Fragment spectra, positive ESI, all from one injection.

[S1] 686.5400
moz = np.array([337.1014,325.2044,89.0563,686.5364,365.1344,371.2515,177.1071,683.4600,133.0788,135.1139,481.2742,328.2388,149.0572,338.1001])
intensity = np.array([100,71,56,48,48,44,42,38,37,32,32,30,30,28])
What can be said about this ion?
Tentative composition C35H76NO11+. A better scan would help confirm this. RT = 8.6 min

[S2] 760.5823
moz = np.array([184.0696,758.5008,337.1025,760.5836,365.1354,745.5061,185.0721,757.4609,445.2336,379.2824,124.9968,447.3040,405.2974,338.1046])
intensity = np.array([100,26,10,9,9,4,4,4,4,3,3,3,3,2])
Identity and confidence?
Ion formula C42H83NO8P+; adduct and structure open. RT = 8.6 min

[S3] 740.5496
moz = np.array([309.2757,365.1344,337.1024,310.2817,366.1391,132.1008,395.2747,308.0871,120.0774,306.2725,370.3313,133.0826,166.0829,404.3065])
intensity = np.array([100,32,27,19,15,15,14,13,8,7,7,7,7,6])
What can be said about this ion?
Ion formula C38H78NO12+; adduct and structure open. A better scan would help confirm this. Much of the strong signal is not assigned to this ion. RT = 8.7 min

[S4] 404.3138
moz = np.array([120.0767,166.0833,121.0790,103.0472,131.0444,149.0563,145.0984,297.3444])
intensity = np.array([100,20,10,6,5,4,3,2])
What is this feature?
Tentative composition C25H42NO3+. A better scan would help confirm this. RT = 8.7 min

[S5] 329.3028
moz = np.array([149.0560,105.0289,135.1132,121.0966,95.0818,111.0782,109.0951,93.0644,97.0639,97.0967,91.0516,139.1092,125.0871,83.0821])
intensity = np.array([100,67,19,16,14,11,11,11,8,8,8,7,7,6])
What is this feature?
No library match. Formula: undetermined. Low-mass fragments fit 121.0966 C4H13N2O2+. RT = 8.8 min

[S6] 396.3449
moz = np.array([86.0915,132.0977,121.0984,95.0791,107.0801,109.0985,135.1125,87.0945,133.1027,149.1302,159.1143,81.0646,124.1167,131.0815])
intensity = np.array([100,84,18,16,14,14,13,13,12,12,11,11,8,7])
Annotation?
Ion formula C24H46NO3+; adduct and structure open. Much of the strong signal is not assigned to this ion. RT = 8.9 min

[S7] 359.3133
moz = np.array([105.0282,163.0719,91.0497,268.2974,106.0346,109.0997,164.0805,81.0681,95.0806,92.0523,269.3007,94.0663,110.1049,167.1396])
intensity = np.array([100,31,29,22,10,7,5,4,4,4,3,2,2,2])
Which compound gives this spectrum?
Ion formula C21H43O4+; adduct and structure open. A better scan would help confirm this. Much of the strong signal is not assigned to this ion. RT = 8.9 min

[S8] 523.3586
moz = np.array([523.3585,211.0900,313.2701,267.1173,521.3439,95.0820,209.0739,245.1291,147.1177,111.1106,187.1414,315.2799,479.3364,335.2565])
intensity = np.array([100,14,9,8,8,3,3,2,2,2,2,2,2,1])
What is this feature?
Tentative composition C28H52NaO7+. A better scan would help confirm this. RT = 9.0 min

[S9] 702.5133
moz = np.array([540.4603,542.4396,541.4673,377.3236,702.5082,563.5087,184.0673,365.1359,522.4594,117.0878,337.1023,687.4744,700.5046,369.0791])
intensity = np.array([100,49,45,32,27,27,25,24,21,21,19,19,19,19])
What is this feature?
Tentative composition C38H72NO10+. RT = 9.2 min

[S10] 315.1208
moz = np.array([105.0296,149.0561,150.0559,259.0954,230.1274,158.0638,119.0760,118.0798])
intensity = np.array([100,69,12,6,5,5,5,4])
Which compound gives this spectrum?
Ion formula C18H19O5+; adduct and structure open. A better scan would help confirm this. Much of the strong signal is not assigned to this ion. RT = 9.2 min

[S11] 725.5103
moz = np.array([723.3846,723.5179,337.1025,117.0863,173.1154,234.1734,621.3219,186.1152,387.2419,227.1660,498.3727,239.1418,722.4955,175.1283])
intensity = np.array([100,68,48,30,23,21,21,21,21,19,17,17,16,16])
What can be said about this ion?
Tentative composition C41H74O8P+. This ion alone may not settle the call. RT = 9.3 min

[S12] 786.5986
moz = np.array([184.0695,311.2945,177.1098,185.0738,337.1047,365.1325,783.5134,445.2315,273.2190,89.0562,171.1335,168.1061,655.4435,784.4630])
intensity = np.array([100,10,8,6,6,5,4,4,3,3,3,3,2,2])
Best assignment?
Ion formula C44H85NO8P+; adduct and structure open. RT = 9.3 min

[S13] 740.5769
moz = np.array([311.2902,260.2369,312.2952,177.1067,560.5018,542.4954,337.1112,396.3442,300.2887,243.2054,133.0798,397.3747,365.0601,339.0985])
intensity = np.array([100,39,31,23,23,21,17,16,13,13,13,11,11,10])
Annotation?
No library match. Formula: undetermined. RT = 9.3 min

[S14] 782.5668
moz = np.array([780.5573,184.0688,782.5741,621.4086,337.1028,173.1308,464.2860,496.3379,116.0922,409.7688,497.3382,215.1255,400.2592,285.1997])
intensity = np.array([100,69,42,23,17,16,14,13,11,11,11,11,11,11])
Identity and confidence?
Tentative composition C44H81NO8P+. RT = 9.3 min

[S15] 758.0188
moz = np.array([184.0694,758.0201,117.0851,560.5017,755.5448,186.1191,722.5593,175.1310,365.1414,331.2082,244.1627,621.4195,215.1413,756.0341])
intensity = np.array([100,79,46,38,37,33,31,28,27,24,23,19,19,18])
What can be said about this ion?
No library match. Formula: undetermined. RT = 9.4 min

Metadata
Organism or sample type: Homo sapiens
Mass spectrometer: maXis
Study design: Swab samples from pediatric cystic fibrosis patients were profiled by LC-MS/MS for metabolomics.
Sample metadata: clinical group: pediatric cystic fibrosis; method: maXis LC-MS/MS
Title: Pediatric CF samples
Keywords: Cystic fibrosis, pediatric
